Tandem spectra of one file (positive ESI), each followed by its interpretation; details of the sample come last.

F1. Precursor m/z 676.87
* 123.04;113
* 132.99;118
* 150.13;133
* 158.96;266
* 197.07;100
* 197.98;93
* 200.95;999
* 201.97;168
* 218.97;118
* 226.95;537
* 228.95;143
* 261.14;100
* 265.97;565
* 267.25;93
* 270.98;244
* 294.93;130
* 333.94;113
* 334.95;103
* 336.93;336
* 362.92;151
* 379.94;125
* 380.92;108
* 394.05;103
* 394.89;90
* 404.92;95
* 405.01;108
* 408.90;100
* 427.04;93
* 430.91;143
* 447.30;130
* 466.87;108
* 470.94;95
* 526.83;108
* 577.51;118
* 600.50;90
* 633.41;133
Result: Reads as inorganic or metal-containing ion. Retention time: 12.4 min.

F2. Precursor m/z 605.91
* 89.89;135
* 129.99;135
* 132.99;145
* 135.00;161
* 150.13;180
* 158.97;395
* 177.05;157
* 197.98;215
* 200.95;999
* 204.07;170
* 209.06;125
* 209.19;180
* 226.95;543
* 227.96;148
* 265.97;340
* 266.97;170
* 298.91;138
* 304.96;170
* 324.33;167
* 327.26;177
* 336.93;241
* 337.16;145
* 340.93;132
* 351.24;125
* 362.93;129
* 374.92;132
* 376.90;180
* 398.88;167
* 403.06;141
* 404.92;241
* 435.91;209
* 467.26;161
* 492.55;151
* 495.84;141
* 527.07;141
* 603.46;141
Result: Reads as inorganic or metal-containing ion. Retention time: 12.2 min.

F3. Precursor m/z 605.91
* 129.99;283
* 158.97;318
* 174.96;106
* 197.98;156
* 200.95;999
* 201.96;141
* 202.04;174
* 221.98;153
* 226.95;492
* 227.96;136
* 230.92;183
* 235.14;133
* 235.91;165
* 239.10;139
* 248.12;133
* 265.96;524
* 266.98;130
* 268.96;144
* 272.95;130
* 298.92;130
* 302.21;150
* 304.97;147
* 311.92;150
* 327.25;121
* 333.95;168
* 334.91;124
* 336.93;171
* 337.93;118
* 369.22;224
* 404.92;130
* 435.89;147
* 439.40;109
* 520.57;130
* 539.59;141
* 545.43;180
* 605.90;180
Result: Reads as inorganic or metal-containing ion. Retention time: 12.4 min.

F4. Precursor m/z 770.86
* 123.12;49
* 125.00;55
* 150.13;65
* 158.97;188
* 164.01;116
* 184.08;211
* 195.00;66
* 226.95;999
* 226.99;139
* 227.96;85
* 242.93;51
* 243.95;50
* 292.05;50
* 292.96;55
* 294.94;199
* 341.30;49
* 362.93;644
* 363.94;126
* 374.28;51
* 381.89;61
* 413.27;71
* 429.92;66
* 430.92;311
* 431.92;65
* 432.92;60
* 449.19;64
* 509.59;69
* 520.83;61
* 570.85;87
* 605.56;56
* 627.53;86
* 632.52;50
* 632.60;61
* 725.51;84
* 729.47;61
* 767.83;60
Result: Probably not a sample metabolite as such: salt cluster ion, C11H7O18F6Na10+. This scan alone may not settle the call. Retention time: 12.2 min.

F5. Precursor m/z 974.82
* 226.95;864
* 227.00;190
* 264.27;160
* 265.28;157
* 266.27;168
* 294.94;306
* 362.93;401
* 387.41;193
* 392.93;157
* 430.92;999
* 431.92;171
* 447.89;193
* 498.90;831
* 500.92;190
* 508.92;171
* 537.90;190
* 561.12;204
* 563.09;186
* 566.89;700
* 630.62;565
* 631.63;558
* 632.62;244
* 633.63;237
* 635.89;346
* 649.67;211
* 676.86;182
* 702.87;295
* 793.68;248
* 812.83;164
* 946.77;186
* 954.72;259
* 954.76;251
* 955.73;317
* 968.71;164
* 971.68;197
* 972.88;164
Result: Best ion formula, uncertain: C63H108NO6+. This scan alone may not settle the call. Retention time: 12.6 min.

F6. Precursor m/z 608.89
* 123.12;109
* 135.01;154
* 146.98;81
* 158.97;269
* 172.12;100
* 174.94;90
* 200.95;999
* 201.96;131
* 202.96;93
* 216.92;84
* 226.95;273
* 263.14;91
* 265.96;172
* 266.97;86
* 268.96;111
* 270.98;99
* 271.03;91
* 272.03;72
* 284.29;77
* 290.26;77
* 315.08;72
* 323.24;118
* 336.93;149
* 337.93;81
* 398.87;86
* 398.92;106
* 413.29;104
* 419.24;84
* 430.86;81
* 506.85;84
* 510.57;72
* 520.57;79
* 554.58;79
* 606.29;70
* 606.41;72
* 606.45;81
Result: Reads as inorganic or metal-containing ion. Retention time: 12.6 min.

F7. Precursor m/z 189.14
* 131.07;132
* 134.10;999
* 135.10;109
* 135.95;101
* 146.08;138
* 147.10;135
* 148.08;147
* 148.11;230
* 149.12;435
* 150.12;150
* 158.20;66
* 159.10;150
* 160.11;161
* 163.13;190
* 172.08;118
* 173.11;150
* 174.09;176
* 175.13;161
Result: Composition C12H17N2+; not identified further. This scan alone may not settle the call. Retention time: 12.4 min.

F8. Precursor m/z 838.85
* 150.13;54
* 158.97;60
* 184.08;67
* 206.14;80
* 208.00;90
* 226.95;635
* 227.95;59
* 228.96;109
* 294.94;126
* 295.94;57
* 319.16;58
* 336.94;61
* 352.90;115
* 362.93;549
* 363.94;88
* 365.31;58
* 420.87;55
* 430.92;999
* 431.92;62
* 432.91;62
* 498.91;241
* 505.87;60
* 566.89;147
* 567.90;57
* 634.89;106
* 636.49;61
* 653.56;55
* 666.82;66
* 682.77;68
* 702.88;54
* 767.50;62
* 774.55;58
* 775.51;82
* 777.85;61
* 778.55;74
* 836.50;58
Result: Probably not a sample metabolite as such: salt cluster ion, C12H12O24Na13+. This scan alone may not settle the call. Retention time: 12.3 min.

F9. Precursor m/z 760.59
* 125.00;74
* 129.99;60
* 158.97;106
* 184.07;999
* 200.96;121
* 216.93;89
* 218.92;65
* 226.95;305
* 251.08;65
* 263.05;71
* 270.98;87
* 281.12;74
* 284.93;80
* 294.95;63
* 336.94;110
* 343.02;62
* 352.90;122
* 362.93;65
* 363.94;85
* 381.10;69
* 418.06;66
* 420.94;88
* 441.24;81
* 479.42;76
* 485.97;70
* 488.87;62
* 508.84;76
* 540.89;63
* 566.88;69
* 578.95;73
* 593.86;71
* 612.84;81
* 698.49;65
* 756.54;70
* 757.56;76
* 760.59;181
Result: Probably PC 34:1, C42H82NO8P, as [M+H]+. Retention time: 12.5 min.

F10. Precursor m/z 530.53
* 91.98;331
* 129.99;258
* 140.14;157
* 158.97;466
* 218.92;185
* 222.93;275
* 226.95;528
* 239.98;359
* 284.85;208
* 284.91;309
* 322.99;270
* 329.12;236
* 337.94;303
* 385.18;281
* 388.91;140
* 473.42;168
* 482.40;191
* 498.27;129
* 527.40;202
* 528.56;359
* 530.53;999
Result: Reads as inorganic or metal-containing ion. Retention time: 12.5 min.

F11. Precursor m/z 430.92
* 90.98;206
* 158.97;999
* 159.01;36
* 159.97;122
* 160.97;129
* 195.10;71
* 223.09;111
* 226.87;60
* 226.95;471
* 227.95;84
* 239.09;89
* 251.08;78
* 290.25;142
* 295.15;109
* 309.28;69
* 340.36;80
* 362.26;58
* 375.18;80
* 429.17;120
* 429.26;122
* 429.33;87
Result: Reads as inorganic or metal-containing ion. This scan alone may not settle the call. Retention time: 12.5 min.

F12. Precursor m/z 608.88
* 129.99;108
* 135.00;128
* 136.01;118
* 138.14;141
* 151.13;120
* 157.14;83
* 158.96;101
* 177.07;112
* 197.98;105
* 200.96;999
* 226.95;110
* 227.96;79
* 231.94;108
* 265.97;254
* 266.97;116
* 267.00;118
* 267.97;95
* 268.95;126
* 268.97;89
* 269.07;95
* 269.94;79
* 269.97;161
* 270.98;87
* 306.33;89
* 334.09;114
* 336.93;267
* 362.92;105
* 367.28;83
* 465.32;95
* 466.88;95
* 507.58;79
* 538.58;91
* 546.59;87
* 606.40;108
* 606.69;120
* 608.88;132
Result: Reads as inorganic or metal-containing ion. Retention time: 12.6 min.

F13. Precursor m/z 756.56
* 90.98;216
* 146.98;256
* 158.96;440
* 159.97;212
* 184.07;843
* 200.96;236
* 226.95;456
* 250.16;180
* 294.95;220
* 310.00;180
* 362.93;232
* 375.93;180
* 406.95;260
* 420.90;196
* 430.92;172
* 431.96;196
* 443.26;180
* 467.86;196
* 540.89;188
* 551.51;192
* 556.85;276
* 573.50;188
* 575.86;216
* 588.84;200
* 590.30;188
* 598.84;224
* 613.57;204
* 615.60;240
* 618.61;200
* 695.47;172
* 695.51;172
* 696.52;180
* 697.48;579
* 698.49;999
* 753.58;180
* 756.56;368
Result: Best ion formula, uncertain: C42H79NO8P+. Retention time: 12.4 min.

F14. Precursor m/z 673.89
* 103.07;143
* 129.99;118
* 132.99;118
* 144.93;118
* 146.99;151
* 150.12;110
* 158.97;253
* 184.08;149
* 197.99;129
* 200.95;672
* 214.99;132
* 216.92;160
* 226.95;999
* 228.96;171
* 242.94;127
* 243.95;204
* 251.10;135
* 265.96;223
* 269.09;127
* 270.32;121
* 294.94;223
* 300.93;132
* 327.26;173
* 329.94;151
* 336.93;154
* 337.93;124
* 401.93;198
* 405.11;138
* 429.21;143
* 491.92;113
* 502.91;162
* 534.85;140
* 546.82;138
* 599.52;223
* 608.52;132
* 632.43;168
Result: Reads as inorganic or metal-containing ion. Retention time: 12.2 min.

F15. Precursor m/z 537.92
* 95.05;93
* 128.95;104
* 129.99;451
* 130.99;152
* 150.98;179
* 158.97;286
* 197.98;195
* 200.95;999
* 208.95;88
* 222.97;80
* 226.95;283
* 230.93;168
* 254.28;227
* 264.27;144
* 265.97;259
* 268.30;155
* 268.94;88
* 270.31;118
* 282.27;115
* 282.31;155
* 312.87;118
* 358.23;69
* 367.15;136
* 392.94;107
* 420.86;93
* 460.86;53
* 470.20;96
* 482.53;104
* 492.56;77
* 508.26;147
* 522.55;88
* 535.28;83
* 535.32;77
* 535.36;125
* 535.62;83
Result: Reads as inorganic or metal-containing ion. Retention time: 12.3 min.

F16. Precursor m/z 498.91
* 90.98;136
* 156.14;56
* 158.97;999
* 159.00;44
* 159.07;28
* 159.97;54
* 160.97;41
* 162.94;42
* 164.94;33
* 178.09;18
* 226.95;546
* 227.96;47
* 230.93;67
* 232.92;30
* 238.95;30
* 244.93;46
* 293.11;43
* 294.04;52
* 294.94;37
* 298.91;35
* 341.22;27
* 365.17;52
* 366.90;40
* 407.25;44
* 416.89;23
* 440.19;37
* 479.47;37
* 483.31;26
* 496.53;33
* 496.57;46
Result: Reads as inorganic or metal-containing ion. Retention time: 12.3 min.

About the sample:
Species: Homo sapiens
Instrument: maXis
Preparation in this study: Sputum extracted sequentially with ethyl acetate then methanol, dried, redissolved in methanol. Bruker maXis qTOF, water/acetonitrile gradient with 0.1% formic acid, positive mode data-dependent MS/MS.
Run details: extract: ethyl acetate then methanol; clinical group: cystic fibrosis; material: sputum; method: maXis qTOF, positive mode
Project: 4y longitudinal
